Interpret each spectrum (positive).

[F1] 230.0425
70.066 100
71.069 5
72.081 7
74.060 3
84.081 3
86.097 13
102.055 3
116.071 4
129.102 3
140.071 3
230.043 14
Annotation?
Probably not a sample metabolite as such: iron adduct ion, FeC9H18OS+. A better scan would help confirm this. Estimated probability 0.72. tR 88 s.

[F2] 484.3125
70.065 52 C4H8N+
72.081 8 C4H10N+
73.100 4
84.044 5 C4H6NO+
84.081 100 C5H10N+
86.097 43 C5H12N+
102.056 4 C4H8NO2+
110.072 52 C5H8N3+
121.085 4
129.103 31
136.076 10 C8H10NO+
156.076 5 C6H10N3O2+
187.107 9 C8H15N2O3+
195.113 9 C10H15N2O2+
199.181 5 C11H23N2O+
209.140 9
213.124 7 C10H17N2O3+
215.141 4
237.136 6
258.144 5
301.808 4
484.318 15 C23H42N5O6+ (precursor)
Identity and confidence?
Ion formula probably C23H42N5O6+. This ion alone may not settle the call. Estimated probability 0.55. tR 88 s.

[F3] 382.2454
60.045 4
70.066 27 C4H8N+
72.081 41 C4H10N+
73.085 3
74.060 4
84.045 4
84.081 12 C5H10N+
86.097 48 C5H12N+
102.055 3
104.053 4
110.071 100 C5H8N3+
111.075 3
120.081 11 C8H10N+
129.102 15
136.076 11 C8H10NO+
138.066 8 C6H8N3O+
141.102 3
156.077 25 C6H10N3O2+
166.086 2
169.097 11 C8H13N2O2+
171.149 3
178.121 2
178.134 18 C10H16N3+
223.156 54 C11H19N4O+
224.159 3
251.150 41 C12H19N4O2+
268.128 4 C12H18N3O4+
382.247 12 C18H32N5O4+ (precursor)
Identity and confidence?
Tentatively CCC(C)C(NC(=O)C(Cc1cnc[nH]1)NC(=O)C(N)CC(C)C)C(=O)O or a related isomer (C18H31N5O4, [M+H]+). Class: Polypeptides. Estimated probability 0.52. tR 99 s.

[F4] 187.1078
56.050 2
58.066 2
70.066 100 C4H8N+
72.081 11 C4H10N+
74.060 7 C3H8NO+
76.040 6 C2H6NO2+
84.045 23 C4H6NO+
86.097 9 C5H12N+
101.071 9 C4H9N2O+ (C4H6O2 lost)
102.055 5 C4H8NO2+ (C4H7NO lost)
118.065 11
142.086 2
142.123 7
144.081 11
146.060 52
159.113 2
170.060 9
187.108 14 C8H15N2O3+ (precursor)
Identity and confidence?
Tentatively H-pro-ala-oh, CC(NC(=O)C1CCCN1)C(=O)O or a related isomer (C8H14N2O3, [M+H]+). Estimated probability 0.61. tR 93 s.
Candidates for C8H14N2O3 [M+H]+, with the chance of each: H-pro-ala-oh, CC(NC(=O)C1CCCN1)C(=O)O: 0.61 | not listed: 0.39

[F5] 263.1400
56.050 39 C3H6N+
61.011 11
70.066 38 C4H8N+
72.081 5 C4H10N+
74.060 5 C3H8NO+
85.040 3
86.097 32 C5H12N+
87.100 3
104.053 100
110.072 4
116.071 3
120.081 9 C8H10N+
130.065 5 C9H8N+
132.081 7 C9H10N+
132.102 5 C6H14NO2+
146.060 3
150.058 3
159.092 3
172.116 3
188.071 24 C11H10NO2+ (C3H9NO lost)
189.074 6
205.097 5 C11H13N2O2+ (C3H6O lost)
215.139 7
216.114 4
217.138 3
263.141 8 C14H19N2O3+ (precursor)
What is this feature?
Ion formula probably C14H19N2O3+. Class: Carboxylic acids and derivatives. A better scan would help confirm this. Estimated probability 0.85. tR 88 s.
Candidates for C14H18N2O3 [M+H]+, with the chance of each: Prolylyphenylalanine, O=C(O)C(Cc1ccccc1)NC(=O)C1CCCN1: 0.18 | not listed: 0.82

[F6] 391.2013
56.050 11 C3H6N+
70.065 17 C4H8N+
72.081 18 C4H10N+
83.061 27 C4H7N2+
84.045 30 C4H6NO+
84.081 11 C5H10N+
86.097 56 C5H12N+
101.071 12 C4H9N2O+
102.055 7 C4H8NO2+
104.053 43 C4H10NS+
110.071 10 C5H8N3+
120.081 11 C8H10N+
129.066 46 C5H9N2O2+
129.102 9
130.065 4
133.032 25 C5H9O2S+
149.023 4
150.059 97 C5H12NO2S+
159.092 13 C10H11N2+
169.134 15 C9H17N2O+
170.060 7
196.145 100 C10H18N3O+
197.129 63 C10H17N2O2+
214.155 48 C10H20N3O2+
224.139 30 C11H18N3O2+
242.151 10 C11H20N3O3+
258.161 7 C15H20N3O+
373.191 22 C16H29N4O4S+ (H2O lost)
Identity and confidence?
Tentatively Gln-Leu-Met, CSCCC(NC(=O)C(CC(C)C)NC(=O)C(N)CCC(N)=O)C(=O)O or a related isomer (C16H30N4O5S, [M+H]+). Class: Polypeptides. Estimated probability 0.52. tR 90 s.
Candidates for C16H30N4O5S [M+H]+, with the chance of each: Gln-Leu-Met, CSCCC(NC(=O)C(CC(C)C)NC(=O)C(N)CCC(N)=O)C(=O)O: 0.18 | Gln-Ile-Met, CCC(C)C(NC(=O)C(N)CCC(N)=O)C(=O)NC(CCSC)C(=O)O: 0.14 | not listed: 0.68

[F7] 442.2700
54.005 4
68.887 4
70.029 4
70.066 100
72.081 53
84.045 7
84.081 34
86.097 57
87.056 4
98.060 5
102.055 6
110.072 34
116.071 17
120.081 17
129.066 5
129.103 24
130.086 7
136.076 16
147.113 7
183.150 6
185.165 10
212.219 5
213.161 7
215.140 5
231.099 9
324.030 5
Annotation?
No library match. Tentative formulas, best first: C25H36N3O4+ (93% of fragment height). Top candidate: [M+H]+ of C25H35N3O4. Under C25H36N3O4+: fragment formulas: 215.140 C10H19N2O3+, 213.161 C11H21N2O2+, 185.165 C10H21N2O+, 183.150 C10H19N2O+, 147.113 C6H15N2O2+, 136.076 C8H10NO+, 130.086 C6H12NO2+, 129.066 C5H9N2O2+, 120.081 C8H10N+, 116.071 C5H10NO2+, 110.072 C5H8N3+, 102.055 C4H8NO2+, 98.060 C5H8NO+, 87.056 C3H7N2O+, 86.097 C5H12N+, 84.081 C5H10N+, 84.045 C4H6NO+, 72.081 C4H10N+, 70.066 C4H8N+. tR 90 s.

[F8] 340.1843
60.045 8 C2H6NO+
70.065 86 C4H8N+
72.081 21 C4H10N+
83.061 8 C4H7N2+
84.045 5 C4H6NO+
84.081 25 C5H10N+
86.096 41 C5H12N+
88.039 8 C3H6NO2+
102.055 5 C4H8NO2+
110.071 44 C5H8N3+
116.071 8 C5H10NO2+
120.081 26 C8H10N+
128.032 9 C3H7NNaO3+
129.102 20
132.157 5
136.076 22 C8H10NO+
155.080 5
156.077 24 C6H10N3O2+
182.130 30 C9H16N3O+
196.145 22 C10H18N3O+
210.125 5
227.064 6 C7H12N2NaO5+
239.139 5 C12H19N2O3+
241.116 43 C9H18N2NaO4+ (C5H9NO lost)
247.109 5
249.038 5
328.147 5
340.185 100 C14H27N3NaO5+ (precursor)
Which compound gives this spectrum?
C14H27N3NaO5+; most likely C14H27N3O5 as [M+Na]+. No structure assigned. Estimated probability 0.72. tR 94 s.

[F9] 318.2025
56.050 2
60.045 9 C2H6NO+
70.065 10 C4H8N+
72.081 21 C4H10N+
84.045 2
84.081 6 C5H10N+
86.097 44 C5H12N+
87.055 12 C3H7N2O+
87.100 2
110.072 6 C5H8N3+
114.092 4
118.086 4
120.081 4 C8H10N+
128.107 6 C7H14NO+
129.102 7
159.113 24 C7H15N2O2+
173.129 100 C8H17N2O2+
188.072 4
201.124 18 C9H17N2O3+
277.131 2
Annotation?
Tentatively Ser-Val-Leu, CC(C)CC(NC(=O)C(NC(=O)C(N)CO)C(C)C)C(=O)O or a related isomer (C14H27N3O5, [M+H]+). Class: Carboxylic acids and derivatives. Estimated probability 0.51. tR 98 s.
Candidates for C14H27N3O5 [M+H]+, with the chance of each: Ser-Val-Ile, CCC(C)C(NC(=O)C(NC(=O)C(N)CO)C(C)C)C(=O)O: 0.20 | Ser-Val-Leu, CC(C)CC(NC(=O)C(NC(=O)C(N)CO)C(C)C)C(=O)O: 0.15 | Ser-Leu-Val, CC(C)CC(NC(=O)C(N)CO)C(=O)NC(C(=O)O)C(C)C: 0.07 | not listed: 0.58

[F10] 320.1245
70.066 18 C4H8N+
72.081 18 C4H10N+
84.081 8 C5H10N+
86.097 14 C5H12N+
88.039 14 C3H6NO2+
110.071 5 C5H8N3+
120.081 6 C8H10N+
129.102 10
130.065 28 C9H8N+
132.081 12 C9H10N+
143.045 16 C5H7N2O3+
146.060 17 C9H8NO+
158.084 4
159.092 11 C10H11N2+
169.076 3
173.128 5
174.132 4
187.086 5 C11H11N2O+
188.071 100 C11H10NO2+
189.074 7
205.098 25 C11H13N2O2+
243.077 11 C13H11N2O3+ (C2H7NO2 lost)
256.107 2
274.118 17 C14H16N3O3+ (CH2O2 lost)
277.131 5
285.087 12 C15H13N2O4+ (H2O + NH3 lost)
302.115 9 C15H16N3O4+ (H2O lost)
320.123 9 C15H18N3O5+ (precursor)
Best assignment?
Likely aspartyltryptophan, NC(CC(=O)O)C(=O)NC(Cc1c[nH]c2ccccc12)C(=O)O or a close isomer (C15H17N3O5, [M+H]+). Estimated probability 0.72. tR 94 s.
Candidates for C15H17N3O5 [M+H]+, with the chance of each: aspartyltryptophan, NC(CC(=O)O)C(=O)NC(Cc1c[nH]c2ccccc12)C(=O)O: 0.72 | NC(CC(=O)NC(Cc1c[nH]c2ccccc12)C(=O)O)C(=O)O: 0.03 | not listed: 0.25

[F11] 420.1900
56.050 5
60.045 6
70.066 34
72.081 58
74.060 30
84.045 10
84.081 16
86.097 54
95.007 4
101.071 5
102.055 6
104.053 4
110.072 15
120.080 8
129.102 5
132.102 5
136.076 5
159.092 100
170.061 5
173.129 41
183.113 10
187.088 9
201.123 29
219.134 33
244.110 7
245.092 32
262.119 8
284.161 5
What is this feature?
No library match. No confident formula. Fragments with one fitting formula: 173.129 C8H17N2O2+, 159.092 C10H11N2+, 136.076 C8H10NO+, 120.080 C8H10N+, 102.055 C4H8NO2+, 86.097 C5H12N+, 84.081 C5H10N+, 84.045 C4H6NO+, 74.060 C3H8NO+, 72.081 C4H10N+, 70.066 C4H8N+, 60.045 C2H6NO+, 56.050 C3H6N+. Commonly read as 159.092 (tryptophan immonium), 86.097 (leucine or isoleucine immonium), 84.081 (lysine or pipecolate immonium), though other structures fit. tR 95 s.

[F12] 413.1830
60.045 6 C2H6NO+
70.065 71 C4H8N+
72.081 50 C4H10N+
74.060 6 C3H8NO+
78.978 5
84.045 12 C4H6NO+
84.081 30 C5H10N+
86.096 76 C5H12N+
110.071 37 C5H8N3+
123.053 29 C4H8N2NaO+
124.087 10 C6H10N3+
129.102 23
140.933 5
151.048 6 C5H8N2NaO2+
156.077 11 C6H10N3O2+
169.059 26 C5H10N2NaO3+
170.092 65 C7H12N3O2+
195.864 6
195.906 6
197.129 7 C10H17N2O2+
229.155 25 C11H21N2O3+
236.137 29 C10H19N3NaO2+
264.132 10 C11H19N3NaO3+
282.143 58 C11H21N3NaO4+
286.819 6
395.173 9 C16H28N4NaO4S+ (H2O lost)
413.183 100 C16H30N4NaO5S+ (precursor)
Best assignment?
Tentatively Gln-Leu-Met, CSCCC(NC(=O)C(CC(C)C)NC(=O)C(N)CCC(N)=O)C(=O)O or a related isomer (C16H30N4O5S, [M+Na]+). This ion alone may not settle the call. Estimated probability 0.52. tR 91 s.

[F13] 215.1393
56.050 12 C3H6N+
58.066 4
69.070 8 C5H9+
70.066 100 C4H8N+
72.081 66 C4H10N+
73.084 4
74.060 37 C3H8NO+
84.045 12 C4H6NO+
84.081 23 C5H10N+
84.960 3
86.097 86 C5H12N+
87.056 11 C3H7N2O+
98.024 4
101.071 37 C4H9N2O+
124.076 6 C7H10NO+ (C3H9NO2 lost)
127.087 24 C6H11N2O+ (C4H8O2 lost)
141.102 20 C7H13N2O+ (C3H6O2 lost)
142.123 21 C8H16NO+ (C2H3NO2 lost)
143.118 13 C7H15N2O+ (C3H4O2 lost)
144.081 11 C10H10N+ (H9NO3 lost)
157.026 12
169.076 7
169.098 13 C8H13N2O2+ (C2H6O lost)
169.134 7 C9H17N2O+ (CH2O2 lost)
170.061 17
186.123 17
187.144 73 C9H19N2O2+ (CO lost)
215.139 22 C10H19N2O3+ (precursor)
What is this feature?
C10H19N2O3+; most likely C10H18N2O3 as [M+H]+. No structure assigned. Estimated probability 0.87. tR 100 s.
Candidates for C10H18N2O3 [M+H]+, with the chance of each: CC(C)CC1NC(=O)C(C(C)O)NC1=O: 0.12 | 3-butan-2-yl-6-(1-hydroxyethyl)piperazine-2,5-dione, CCC(C)C1NC(=O)C(C(C)O)NC1=O (in silico): 0.05 | not listed: 0.83

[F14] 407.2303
60.045 5 C2H6NO+
70.065 56 C4H8N+
72.081 57 C4H10N+
74.060 4 C3H8NO+
84.045 8 C4H6NO+
84.081 27 C5H10N+
86.097 100 C5H12N+
101.071 9 C4H9N2O+
102.055 4 C4H8NO2+
104.053 6
110.072 49 C5H8N3+
116.070 5 C5H10NO2+
120.081 78 C8H10N+
129.102 23
130.050 35 C5H8NO3+
130.065 5 C9H8N+
130.086 7 C6H12NO2+
132.081 5 C9H10N+
136.075 6 C8H10NO+
147.077 85 C5H11N2O3+
147.113 16 C6H15N2O2+
156.078 5
159.092 24 C10H11N2+
170.060 5 C11H8NO+
203.809 4
233.165 42 C14H21N2O+
246.971 4
407.226 7 C20H31N4O5+ (precursor)
Annotation?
Tentatively Leu-Phe-Gln, CC(C)CC(N)C(=O)NC(Cc1ccccc1)C(=O)NC(CCC(N)=O)C(=O)O or a related isomer (C20H30N4O5, [M+H]+). Class: Polypeptides. Estimated probability 0.53. tR 87 s.
Candidates for C20H30N4O5 [M+H]+, with the chance of each: Leu-Phe-Gln, CC(C)CC(N)C(=O)NC(Cc1ccccc1)C(=O)NC(CCC(N)=O)C(=O)O: 0.21 | Ile-Phe-Gln, CCC(C)C(N)C(=O)NC(Cc1ccccc1)C(=O)NC(CCC(N)=O)C(=O)O: 0.18 | not listed: 0.61

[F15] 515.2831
70.065 83 C4H8N+
72.081 35 C4H10N+
74.060 5 C3H8NO+
77.936 5
84.045 6 C4H6NO+
84.081 100 C5H10N+
86.097 43 C5H12N+
93.129 5
102.055 7 C4H8NO2+
110.071 9 C5H8N3+
116.071 7 C5H10NO2+
129.102 37
141.066 6 C6H9N2O2+
169.134 7 C9H17N2O+
186.124 9 C8H16N3O2+
215.140 29 C10H19N2O3+
229.156 32 C11H21N2O3+
287.173 8
356.192 7
366.178 7 C16H24N5O5+
371.089 7
402.198 7 C16H28N5O7+
497.275 8 C22H37N6O7+ (H2O lost)
515.283 8 C22H39N6O8+ (precursor)
Identity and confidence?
Ion formula probably C22H39N6O8+. This ion alone may not settle the call. Estimated probability 0.59. tR 101 s.

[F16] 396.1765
70.066 58 C4H8N+
72.081 40 C4H10N+
74.061 39 C3H8NO+
84.045 13 C4H6NO+
84.081 34 C5H10N+
86.097 67 C5H12N+
101.071 21 C4H9N2O+
102.055 12 C4H8NO2+
110.071 12 C5H8N3+
120.081 37 C8H10N+
129.103 8
130.087 7 C6H12NO2+
136.076 100 C8H10NO+
140.071 29 C7H10NO2+
142.123 6 C8H16NO+
159.077 10 C6H11N2O3+
166.087 9 C9H12NO2+
168.066 7 C8H10NO3+
185.092 10 C8H13N2O3+
187.144 52 C9H19N2O2+
203.103 60 C8H15N2O4+
215.139 6 C10H19N2O3+
228.205 7
231.097 45 C9H15N2O5+
233.092 12 C12H13N2O3+
280.752 6
300.716 6
367.948 6
What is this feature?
Tentatively Thr-Glu-Phe, CC(O)C(N)C(=O)NC(CCC(=O)O)C(=O)NC(Cc1ccccc1)C(=O)O or a related isomer (C18H25N3O7, [M+H]+). Estimated probability 0.52. tR 100 s.
Candidates for C18H25N3O7 [M+H]+, with the chance of each: Thr-Glu-Phe, CC(O)C(N)C(=O)NC(CCC(=O)O)C(=O)NC(Cc1ccccc1)C(=O)O: 0.52 | Glu-Thr-Phe, CC(O)C(NC(=O)C(N)CCC(=O)O)C(=O)NC(Cc1ccccc1)C(=O)O: 0.06 | not listed: 0.42

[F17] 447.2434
60.045 3
70.066 17 C4H8N+
72.081 55 C4H10N+
74.060 10 C3H8NO+
84.045 6 C4H6NO+
84.081 12 C5H10N+
86.097 100 C5H12N+
88.040 3
101.071 7 C4H9N2O+
102.055 9 C4H8NO2+
104.053 4
110.072 3
118.086 8 C5H12NO2+
129.102 9
148.061 6 C5H10NO4+
159.113 13 C7H15N2O2+
173.129 11 C8H17N2O2+
183.114 12 C9H15N2O2+
187.108 14 C8H15N2O3+
187.144 3
199.181 9 C11H23N2O+
200.140 8 C9H18N3O2+
201.124 13 C9H17N2O3+
215.139 10 C10H19N2O3+
219.135 7 C9H19N2O4+
228.135 9 C10H18N3O3+
229.119 9 C10H17N2O4+
243.134 6 C11H19N2O4+
Identity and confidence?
C19H35N4O8+; most likely C19H34N4O8 as [M+H]+. No structure assigned. A better scan would help confirm this. Estimated probability 0.83. tR 89 s.
Candidates for C19H34N4O8 [M+H]+, with the chance of each: CCC(C)C(N)C(=O)NC(C(=O)NC(C(=O)NC(CC(=O)O)C(=O)O)C(C)C)C(C)O (in silico): 0.11 | not listed: 0.89

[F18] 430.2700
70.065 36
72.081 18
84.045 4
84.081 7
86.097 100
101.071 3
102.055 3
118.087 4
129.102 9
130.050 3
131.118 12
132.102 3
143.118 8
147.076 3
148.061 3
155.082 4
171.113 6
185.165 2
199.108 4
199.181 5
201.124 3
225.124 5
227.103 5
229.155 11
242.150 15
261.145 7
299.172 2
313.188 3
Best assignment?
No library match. Tentative formulas, best first: C24H36N3O4+ (96% of fragment height). Top candidate: [M+H]+ of C24H35N3O4. Under C24H36N3O4+: fragment formulas: 242.150 C11H20N3O3+, 229.155 C11H21N2O3+, 227.103 C10H15N2O4+, 225.124 C11H17N2O3+, 199.181 C11H23N2O+, 199.108 C9H15N2O3+, 171.113 C8H15N2O2+, 143.118 C7H15N2O+, 131.118 C6H15N2O+, 86.097 C5H12N+, 84.081 C5H10N+, 72.081 C4H10N+, 70.065 C4H8N+. tR 91 s.

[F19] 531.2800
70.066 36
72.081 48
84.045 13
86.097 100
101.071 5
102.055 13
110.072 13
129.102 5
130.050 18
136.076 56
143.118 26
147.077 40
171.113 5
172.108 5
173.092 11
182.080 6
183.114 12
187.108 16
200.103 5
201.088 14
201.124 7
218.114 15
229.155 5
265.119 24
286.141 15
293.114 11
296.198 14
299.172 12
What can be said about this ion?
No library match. No confident formula. Fragments with one fitting formula: 173.092 C7H13N2O3+, 172.108 C7H14N3O2+, 147.077 C5H11N2O3+, 143.118 C7H15N2O+, 136.076 C8H10NO+, 130.050 C5H8NO3+, 110.072 C5H8N3+, 102.055 C4H8NO2+, 86.097 C5H12N+, 84.045 C4H6NO+, 72.081 C4H10N+, 70.066 C4H8N+. Commonly read as 136.076 (tyrosine immonium), 86.097 (leucine or isoleucine immonium), 70.066 (proline immonium), though other structures fit. tR 93 s.

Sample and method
Species: Mus musculus
Acquired on: Q Exactive
Study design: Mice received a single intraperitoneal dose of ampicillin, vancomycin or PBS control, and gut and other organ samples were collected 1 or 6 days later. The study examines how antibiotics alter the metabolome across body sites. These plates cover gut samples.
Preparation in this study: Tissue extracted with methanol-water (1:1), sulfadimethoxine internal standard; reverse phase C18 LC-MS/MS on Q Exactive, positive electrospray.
Extract: methanol-water (1:1)
Method: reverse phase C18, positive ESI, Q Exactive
Project: ABX 3D Mouse Plates 1-16
